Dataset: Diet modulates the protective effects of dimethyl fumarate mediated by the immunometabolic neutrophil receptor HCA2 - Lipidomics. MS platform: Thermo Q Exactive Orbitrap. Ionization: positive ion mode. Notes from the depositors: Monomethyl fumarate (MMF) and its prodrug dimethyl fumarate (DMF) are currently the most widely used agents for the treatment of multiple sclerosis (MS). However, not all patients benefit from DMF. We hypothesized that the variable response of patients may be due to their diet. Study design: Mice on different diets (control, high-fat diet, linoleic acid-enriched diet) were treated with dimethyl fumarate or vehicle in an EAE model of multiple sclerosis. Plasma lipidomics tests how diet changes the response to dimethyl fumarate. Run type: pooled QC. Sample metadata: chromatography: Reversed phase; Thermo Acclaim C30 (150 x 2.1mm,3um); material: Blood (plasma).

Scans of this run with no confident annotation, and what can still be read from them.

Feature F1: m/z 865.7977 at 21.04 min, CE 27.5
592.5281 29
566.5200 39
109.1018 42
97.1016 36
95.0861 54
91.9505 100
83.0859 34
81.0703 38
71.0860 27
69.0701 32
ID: Ion formula C53H105N2O6+; adduct and structure open. Another ion of the same compound would help confirm this. Confidence 0.91.
Assigned peaks: 69.0701 C5H9+; 71.0860 C5H11+; 81.0703 C6H9+; 83.0859 C6H11+; 95.0861 C7H11+; 97.1016 C7H13+; 109.1018 C8H13+; 566.5200 C35H68NO4+; 592.5281 C37H70NO4+

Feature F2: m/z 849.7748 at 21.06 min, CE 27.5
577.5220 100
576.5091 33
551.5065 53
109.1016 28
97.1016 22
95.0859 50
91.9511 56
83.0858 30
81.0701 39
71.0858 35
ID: Best ion formula, uncertain: C53H102NO6+.

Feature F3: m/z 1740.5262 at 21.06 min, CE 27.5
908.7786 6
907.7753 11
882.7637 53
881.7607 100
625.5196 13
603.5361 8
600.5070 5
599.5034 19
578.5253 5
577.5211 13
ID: Ion formula C110H204NaO12+; adduct and structure open. Another ion of the same compound would help confirm this. Much of the strong signal is not assigned to this ion.

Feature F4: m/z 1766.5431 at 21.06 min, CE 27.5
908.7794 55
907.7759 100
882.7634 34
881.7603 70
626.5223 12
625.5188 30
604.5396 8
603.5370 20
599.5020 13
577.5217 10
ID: Best ion formula, uncertain: C114H205O12+. Another ion of the same compound would help confirm this. Much of the strong signal is not assigned to this ion.

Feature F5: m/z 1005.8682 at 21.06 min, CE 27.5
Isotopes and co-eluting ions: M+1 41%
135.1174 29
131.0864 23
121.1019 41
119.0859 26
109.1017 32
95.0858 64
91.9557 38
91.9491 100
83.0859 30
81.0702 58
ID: Best ion formula, uncertain: C65H114NO6+. The selected precursor is its M+1 isotope peak. Confidence 0.78.

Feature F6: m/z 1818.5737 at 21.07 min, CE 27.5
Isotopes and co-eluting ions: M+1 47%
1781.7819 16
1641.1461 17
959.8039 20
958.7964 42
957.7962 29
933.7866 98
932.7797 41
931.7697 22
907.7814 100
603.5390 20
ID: Ion formula C118H209O12+; adduct and structure open. Another ion of the same compound would help confirm this. Much of the strong signal is not assigned to this ion.

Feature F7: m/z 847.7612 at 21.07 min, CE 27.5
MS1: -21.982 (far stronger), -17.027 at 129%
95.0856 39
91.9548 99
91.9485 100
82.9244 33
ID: Ion formula C53H100NO6+; adduct and structure open. The selected precursor is its M+1 isotope peak.

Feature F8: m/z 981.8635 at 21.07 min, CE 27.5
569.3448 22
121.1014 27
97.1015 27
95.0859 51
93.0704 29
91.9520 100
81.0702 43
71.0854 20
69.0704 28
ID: Small ions: 121.1014 C9H13+, 97.1015 C7H13+, 95.0859 C7H11+, 93.0704 C7H9+, 81.0702 C6H9+, 71.0854 C5H11+, 69.0704 C5H9+.

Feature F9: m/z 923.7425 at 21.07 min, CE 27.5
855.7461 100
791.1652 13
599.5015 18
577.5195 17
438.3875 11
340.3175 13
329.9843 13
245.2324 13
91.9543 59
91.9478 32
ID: Best ion formula, uncertain: C57H104KO6+.
Assigned peaks: 438.3875 C31H50O+•; 577.5195 C37H69O4+; 599.5015 C39H67O4+; 855.7461 C55H99O6+ (loss of C2H5K)

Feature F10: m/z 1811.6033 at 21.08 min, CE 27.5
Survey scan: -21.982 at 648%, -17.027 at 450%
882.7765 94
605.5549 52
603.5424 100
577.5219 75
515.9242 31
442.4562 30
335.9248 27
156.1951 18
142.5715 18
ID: Best ion formula, uncertain: C116H212NO12+. Another ion of the same compound would help confirm this. Much of the strong signal is not assigned to this ion.

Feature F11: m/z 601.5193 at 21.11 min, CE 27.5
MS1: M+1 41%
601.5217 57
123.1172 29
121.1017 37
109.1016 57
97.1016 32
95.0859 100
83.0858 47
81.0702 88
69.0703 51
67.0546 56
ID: C39H69O4+; most likely C39H70O5 as [M+H-H2O]+. No structure assigned. Class: Glycerolipids. Confidence 0.90.
Assigned peaks: 67.0546 C5H7+; 69.0703 C5H9+; 81.0702 C6H9+; 83.0858 C6H11+; 95.0859 C7H11+; 97.1016 C7H13+; 109.1016 C8H13+; 121.1017 C9H13+; 123.1172 C9H15+; 601.5217 C39H69O4+ precursor

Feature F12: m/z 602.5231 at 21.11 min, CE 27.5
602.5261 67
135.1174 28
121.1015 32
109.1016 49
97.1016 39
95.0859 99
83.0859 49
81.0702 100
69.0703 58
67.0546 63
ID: Best ion formula, uncertain: C39H69O4+.

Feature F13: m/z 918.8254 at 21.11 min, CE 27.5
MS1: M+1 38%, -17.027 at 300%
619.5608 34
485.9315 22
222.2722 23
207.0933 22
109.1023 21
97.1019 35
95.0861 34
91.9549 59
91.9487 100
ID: Best ion formula, uncertain: C58H110NO6+. The selected precursor is its M+2 isotope peak.

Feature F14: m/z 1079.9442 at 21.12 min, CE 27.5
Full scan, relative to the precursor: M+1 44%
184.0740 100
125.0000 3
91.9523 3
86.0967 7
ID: Best ion formula, uncertain: C65H128N2O7P+. Confidence 0.71.
Assigned peaks: 86.0967 C5H12N+; 184.0740 C5H15NO4P+

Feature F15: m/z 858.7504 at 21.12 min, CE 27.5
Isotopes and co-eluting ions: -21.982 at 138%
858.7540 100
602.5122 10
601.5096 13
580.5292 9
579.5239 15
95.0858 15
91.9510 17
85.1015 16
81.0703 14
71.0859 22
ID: Best ion formula, uncertain: C52H101NNaO6+. Another ion of the same compound would help confirm this. Confidence 0.83.
Assigned peaks: 71.0859 C5H11+; 81.0703 C6H9+; 85.1015 C6H13+; 95.0858 C7H11+; 602.5122 C36H69NNaO4+; 858.7540 C52H101NNaO6+ precursor

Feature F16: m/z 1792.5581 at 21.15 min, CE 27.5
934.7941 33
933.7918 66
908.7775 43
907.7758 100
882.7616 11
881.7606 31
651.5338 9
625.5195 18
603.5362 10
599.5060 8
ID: Ion formula C114H208NaO12+; adduct and structure open. Another ion of the same compound would help confirm this. Much of the strong signal is not assigned to this ion.

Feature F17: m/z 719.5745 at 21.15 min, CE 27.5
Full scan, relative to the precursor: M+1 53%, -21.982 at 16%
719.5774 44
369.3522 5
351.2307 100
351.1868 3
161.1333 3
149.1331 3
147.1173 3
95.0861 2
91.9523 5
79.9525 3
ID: Probably CE 22:6, C49H76O2, as [M+Na]+. Confidence 0.77.
Assigned peaks: 351.2307 C22H32NaO2+; 719.5774 C49H76NaO2+ precursor

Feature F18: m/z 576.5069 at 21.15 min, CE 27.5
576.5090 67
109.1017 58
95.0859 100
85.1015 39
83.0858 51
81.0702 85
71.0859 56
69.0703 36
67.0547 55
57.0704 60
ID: Small ions: 109.1017 C8H13+, 95.0859 C7H11+, 85.1015 C6H13+, 83.0858 C6H11+, 81.0702 C6H9+, 71.0859 C5H11+, 69.0703 C5H9+, 67.0547 C5H7+, 57.0704 C4H9+.

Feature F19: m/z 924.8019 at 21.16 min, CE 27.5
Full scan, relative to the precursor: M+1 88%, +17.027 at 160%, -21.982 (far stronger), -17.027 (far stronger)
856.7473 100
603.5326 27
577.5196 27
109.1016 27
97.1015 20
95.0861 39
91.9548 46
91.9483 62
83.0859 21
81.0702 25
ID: Ion formula C57H107NNaO6+; adduct and structure open. Another ion of the same compound would help confirm this. Confidence 0.92.
Assigned peaks: 81.0702 C6H9+; 83.0859 C6H11+; 95.0861 C7H11+; 97.1015 C7H13+; 109.1016 C8H13+; 603.5326 C37H72NaO4+

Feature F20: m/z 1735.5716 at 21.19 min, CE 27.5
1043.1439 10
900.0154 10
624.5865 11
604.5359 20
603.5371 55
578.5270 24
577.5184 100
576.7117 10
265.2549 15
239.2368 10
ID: Ion formula C110H208NO12+; adduct and structure open. Another ion of the same compound would help confirm this. Much of the strong signal is not assigned to this ion.

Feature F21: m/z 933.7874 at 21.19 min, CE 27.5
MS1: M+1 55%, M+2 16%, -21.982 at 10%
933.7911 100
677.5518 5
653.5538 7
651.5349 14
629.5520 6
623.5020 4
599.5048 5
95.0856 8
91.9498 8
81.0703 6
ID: C59H106NaO6+; most likely C59H106O6 as [M+Na]+. No structure assigned. Class: Glycerolipids. Confidence 0.94.
Assigned peaks: 81.0703 C6H9+; 95.0856 C7H11+; 677.5518 C43H74NaO4+; 933.7911 C59H106NaO6+ precursor

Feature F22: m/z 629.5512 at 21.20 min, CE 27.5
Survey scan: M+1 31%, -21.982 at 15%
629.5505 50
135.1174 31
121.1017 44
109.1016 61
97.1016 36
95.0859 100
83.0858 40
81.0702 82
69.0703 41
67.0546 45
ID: Best ion formula, uncertain: C41H73O4+.
Assigned peaks: 67.0546 C5H7+; 69.0703 C5H9+; 81.0702 C6H9+; 83.0858 C6H11+; 95.0859 C7H11+; 97.1016 C7H13+; 109.1016 C8H13+; 121.1017 C9H13+; 135.1174 C10H15+; 629.5505 C41H73O4+ precursor

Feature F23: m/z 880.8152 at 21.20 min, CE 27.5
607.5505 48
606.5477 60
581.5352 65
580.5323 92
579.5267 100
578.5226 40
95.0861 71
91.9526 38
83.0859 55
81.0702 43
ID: Small ions: 95.0861 C7H11+, 83.0859 C6H11+, 81.0702 C6H9+.

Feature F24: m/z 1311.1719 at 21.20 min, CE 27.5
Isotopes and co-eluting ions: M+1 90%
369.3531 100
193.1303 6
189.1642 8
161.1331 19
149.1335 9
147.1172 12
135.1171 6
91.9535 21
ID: Probably CE 18:3, C45H74O2, as [2M+NH4]+. Another ion of the same compound would help confirm this. Confidence 0.86.
Assigned peaks: 135.1171 C10H15+; 147.1172 C11H15+; 149.1335 C11H17+; 161.1331 C12H17+; 189.1642 C14H21+; 369.3531 C27H45+

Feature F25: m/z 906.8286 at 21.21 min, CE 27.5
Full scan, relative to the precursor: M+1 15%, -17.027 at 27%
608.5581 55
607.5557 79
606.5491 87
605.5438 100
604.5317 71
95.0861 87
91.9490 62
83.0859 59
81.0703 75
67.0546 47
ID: Small ions: 95.0861 C7H11+, 83.0859 C6H11+, 81.0703 C6H9+, 67.0546 C5H7+.

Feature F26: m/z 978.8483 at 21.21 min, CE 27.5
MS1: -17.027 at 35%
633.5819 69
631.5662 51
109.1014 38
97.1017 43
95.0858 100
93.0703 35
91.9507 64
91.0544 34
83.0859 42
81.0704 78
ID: Best ion formula, uncertain: C63H112NO6+.
Assigned peaks: 81.0704 C6H9+; 83.0859 C6H11+; 91.0544 C7H7+; 93.0703 C7H9+; 95.0858 C7H11+; 97.1017 C7H13+; 109.1014 C8H13+; 631.5662 C41H75O4+; 633.5819 C41H77O4+

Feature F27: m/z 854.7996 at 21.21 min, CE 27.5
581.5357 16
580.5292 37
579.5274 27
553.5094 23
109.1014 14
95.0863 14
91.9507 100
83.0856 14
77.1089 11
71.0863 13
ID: Small ions: 109.1014 C8H13+, 95.0863 C7H11+, 83.0856 C6H11+, 71.0863 C5H11+.

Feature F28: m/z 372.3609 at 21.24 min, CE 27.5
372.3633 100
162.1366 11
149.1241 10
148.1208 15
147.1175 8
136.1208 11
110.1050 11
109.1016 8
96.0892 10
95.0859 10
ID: Small ions: 147.1175 C11H15+, 109.1016 C8H13+, 95.0859 C7H11+.

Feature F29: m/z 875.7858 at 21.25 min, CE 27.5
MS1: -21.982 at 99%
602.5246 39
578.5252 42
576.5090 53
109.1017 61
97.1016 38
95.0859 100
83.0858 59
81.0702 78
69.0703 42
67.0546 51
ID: Best ion formula, uncertain: C55H104NO6+.

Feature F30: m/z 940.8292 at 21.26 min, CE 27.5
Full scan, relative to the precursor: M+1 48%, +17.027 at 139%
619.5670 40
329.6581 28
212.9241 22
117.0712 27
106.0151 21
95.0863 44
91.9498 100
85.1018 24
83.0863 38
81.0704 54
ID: Best ion formula, uncertain: C60H110NO6+. Class: Glycerolipids. Confidence 0.74.
Assigned peaks: 81.0704 C6H9+; 83.0863 C6H11+; 85.1018 C6H13+; 95.0863 C7H11+; 117.0712 C9H9+; 619.5670 C40H75O4+

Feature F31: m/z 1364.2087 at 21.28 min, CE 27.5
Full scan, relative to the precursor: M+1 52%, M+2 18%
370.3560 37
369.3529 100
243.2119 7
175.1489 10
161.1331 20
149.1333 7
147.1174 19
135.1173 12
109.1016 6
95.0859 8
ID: Small ions: 161.1331 C12H17+, 149.1333 C11H17+, 147.1174 C11H15+, 135.1173 C10H15+, 109.1016 C8H13+, 95.0859 C7H11+.

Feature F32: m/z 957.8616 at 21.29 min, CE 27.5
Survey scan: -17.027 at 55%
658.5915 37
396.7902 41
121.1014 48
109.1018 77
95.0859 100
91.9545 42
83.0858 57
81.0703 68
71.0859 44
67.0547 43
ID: Best ion formula, uncertain: C60H113N2O6+. Another ion of the same compound would help confirm this. Confidence 0.70.
Assigned peaks: 67.0547 C5H7+; 71.0859 C5H11+; 81.0703 C6H9+; 83.0858 C6H11+; 95.0859 C7H11+; 109.1018 C8H13+; 121.1014 C9H13+

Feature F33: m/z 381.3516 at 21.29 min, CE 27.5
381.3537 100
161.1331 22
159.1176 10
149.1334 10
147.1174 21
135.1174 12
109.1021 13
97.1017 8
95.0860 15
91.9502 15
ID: Ion formula C28H45+; adduct and structure open. Class: Steroids and steroid derivatives. This scan alone may not settle the call. Confidence 0.97.
Assigned peaks: 95.0860 C7H11+; 97.1017 C7H13+; 109.1021 C8H13+; 135.1174 C10H15+; 147.1174 C11H15+; 149.1334 C11H17+; 159.1176 C12H15+; 161.1331 C12H17+; 381.3537 C28H45+ precursor
Candidates for C28H46O [M+H-H2O]+, with the chance of each: 24-Methylenecholesterol, C=C(CCC(C)C1CCC2C3CC=C4CC(O)CCC4(C)C3CCC12C)C(C)C (11%); none of these (89%)

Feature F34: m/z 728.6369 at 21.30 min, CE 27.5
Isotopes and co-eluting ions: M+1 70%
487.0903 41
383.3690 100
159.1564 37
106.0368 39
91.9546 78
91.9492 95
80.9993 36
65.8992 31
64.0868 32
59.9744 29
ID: Best ion formula, uncertain: C50H82NO2+. This scan alone may not settle the call. Much of the strong signal is not assigned to this ion.
